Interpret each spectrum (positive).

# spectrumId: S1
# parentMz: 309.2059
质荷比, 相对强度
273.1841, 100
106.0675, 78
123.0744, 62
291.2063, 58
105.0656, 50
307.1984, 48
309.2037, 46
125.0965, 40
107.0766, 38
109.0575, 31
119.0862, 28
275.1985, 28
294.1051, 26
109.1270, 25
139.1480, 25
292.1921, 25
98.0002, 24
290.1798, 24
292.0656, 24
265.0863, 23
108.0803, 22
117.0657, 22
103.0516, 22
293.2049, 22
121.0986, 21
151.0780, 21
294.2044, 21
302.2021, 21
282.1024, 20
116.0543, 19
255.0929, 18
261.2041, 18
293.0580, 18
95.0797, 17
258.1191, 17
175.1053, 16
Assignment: Mass differences fit 2 H2O to 273.1841. By mass alone: 139.1480 C10H19+. No formula scored well. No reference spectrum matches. Observed at 17.1 min.

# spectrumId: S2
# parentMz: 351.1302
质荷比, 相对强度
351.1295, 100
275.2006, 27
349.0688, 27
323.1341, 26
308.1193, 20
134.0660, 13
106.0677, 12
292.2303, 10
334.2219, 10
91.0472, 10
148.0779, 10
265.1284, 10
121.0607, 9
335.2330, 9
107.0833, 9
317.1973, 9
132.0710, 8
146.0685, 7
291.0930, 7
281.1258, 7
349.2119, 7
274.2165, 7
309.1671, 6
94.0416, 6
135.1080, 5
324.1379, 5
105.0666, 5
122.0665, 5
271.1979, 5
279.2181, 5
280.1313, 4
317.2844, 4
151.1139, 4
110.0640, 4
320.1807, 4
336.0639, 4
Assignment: Mass differences fit CO to 323.1341, C3H2O3 to 265.1284. No formula scored well. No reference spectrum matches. Observed at 17.2 min.

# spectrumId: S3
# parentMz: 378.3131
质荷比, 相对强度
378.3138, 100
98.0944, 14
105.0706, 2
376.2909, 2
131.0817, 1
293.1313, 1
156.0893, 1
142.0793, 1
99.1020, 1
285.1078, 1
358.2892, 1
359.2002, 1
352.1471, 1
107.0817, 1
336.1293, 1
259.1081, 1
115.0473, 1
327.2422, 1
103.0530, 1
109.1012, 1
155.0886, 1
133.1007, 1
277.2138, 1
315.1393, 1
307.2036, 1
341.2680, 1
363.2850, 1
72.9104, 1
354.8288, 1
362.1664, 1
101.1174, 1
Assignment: By mass alone: 109.1012 C8H13+, 98.0944 C6H12N+. Formula candidates: C22H40N3O2+ (54% of fragment height). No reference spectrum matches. Observed at 17.3 min.

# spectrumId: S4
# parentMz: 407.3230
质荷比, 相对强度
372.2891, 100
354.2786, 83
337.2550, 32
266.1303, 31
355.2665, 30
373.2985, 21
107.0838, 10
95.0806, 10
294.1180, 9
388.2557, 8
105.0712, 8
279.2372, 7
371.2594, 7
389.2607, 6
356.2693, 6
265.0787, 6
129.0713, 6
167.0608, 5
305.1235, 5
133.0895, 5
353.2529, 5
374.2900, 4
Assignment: Ion C24H43N2O3+, likely [M+NH4]+ of C24H39NO3; structure open. Likely class: Steroids and steroid derivatives. Observed at 17.6 min.
Fragment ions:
372.2891 = C24H38NO2+ (loss of H2O + NH3)
354.2786 = C24H36NO+ (loss of 2 H2O + NH3)
107.0838 = C8H11+
105.0712 = C8H9+

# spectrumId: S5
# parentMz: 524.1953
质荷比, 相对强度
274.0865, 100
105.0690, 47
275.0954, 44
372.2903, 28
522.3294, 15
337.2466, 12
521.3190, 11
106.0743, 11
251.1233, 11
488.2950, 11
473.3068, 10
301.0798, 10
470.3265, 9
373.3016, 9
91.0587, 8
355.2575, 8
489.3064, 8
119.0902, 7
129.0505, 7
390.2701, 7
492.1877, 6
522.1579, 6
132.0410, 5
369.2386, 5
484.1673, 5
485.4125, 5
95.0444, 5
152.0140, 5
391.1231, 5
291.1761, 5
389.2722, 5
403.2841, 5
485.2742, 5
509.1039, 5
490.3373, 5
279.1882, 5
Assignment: Tentative composition C28H31ClN3O5+. Observed at 17.8 min.
Fragment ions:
291.1761 = C21H23O+
275.0954 = C15H16ClN2O+
274.0865 = C18H12NO2+
105.0690 = C8H9+

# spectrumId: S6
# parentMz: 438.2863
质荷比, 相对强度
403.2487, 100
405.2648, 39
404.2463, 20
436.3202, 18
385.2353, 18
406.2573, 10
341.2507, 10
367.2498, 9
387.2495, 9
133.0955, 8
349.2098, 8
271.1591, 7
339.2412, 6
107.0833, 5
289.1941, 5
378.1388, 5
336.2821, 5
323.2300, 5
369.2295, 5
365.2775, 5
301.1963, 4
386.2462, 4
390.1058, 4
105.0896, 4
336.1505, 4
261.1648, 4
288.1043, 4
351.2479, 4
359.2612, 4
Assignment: Mass differences fit CH4O to 406.2573, H2O + NH3 to 403.2487. No formula scored well. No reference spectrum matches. Observed at 17.8 min.

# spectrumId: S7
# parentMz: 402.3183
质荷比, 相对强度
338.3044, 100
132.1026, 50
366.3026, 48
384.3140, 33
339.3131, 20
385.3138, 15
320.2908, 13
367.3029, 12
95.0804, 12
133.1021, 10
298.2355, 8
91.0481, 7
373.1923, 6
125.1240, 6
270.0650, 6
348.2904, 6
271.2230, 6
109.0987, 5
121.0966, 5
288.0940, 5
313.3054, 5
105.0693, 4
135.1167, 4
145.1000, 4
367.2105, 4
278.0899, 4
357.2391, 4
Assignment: Ion C22H44NO5+, likely [M+H]+ of C22H43NO5; structure open. Observed at 17.8 min.
Fragment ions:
366.3026 = C22H40NO3+ (loss of 2 H2O)
348.2904 = C22H38NO2+ (loss of 3 H2O)
338.3044 = C21H40NO2+ (loss of CH2O2 + H2O)
320.2908 = C21H38NO+ (loss of CH6O4)
313.3054 = C20H41O2+ (loss of C2H3NO3)
298.2355 = C17H32NO3+
271.2230 = C16H31O3+
145.1000 = C11H13+
135.1167 = C10H15+
133.1021 = C10H13+
132.1026 = C6H14NO2+
105.0693 = C8H9+

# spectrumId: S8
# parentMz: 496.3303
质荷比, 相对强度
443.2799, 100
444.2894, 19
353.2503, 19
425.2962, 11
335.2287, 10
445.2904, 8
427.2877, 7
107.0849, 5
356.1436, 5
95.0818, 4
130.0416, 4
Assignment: Tentative composition C27H46NO7+. Observed at 18.0 min.
Fragment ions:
444.2894 = C23H42NO7+ (loss of C4H4)
443.2799 = C27H39O5+ (loss of 2 H2O + NH3)
353.2503 = C17H37O7+
107.0849 = C8H11+

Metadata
Organism or sample type: Bacteria (unidentified marine isolate)
Mass spectrometer: micrOTOF-Q II
Sample metadata: material: bacterial culture extract; method: C18 reverse phase, ESI positive, micrOTOF-Q II; insecticidal activity class: C; medium: A1 liquid medium; extract: ethyl acetate
Project: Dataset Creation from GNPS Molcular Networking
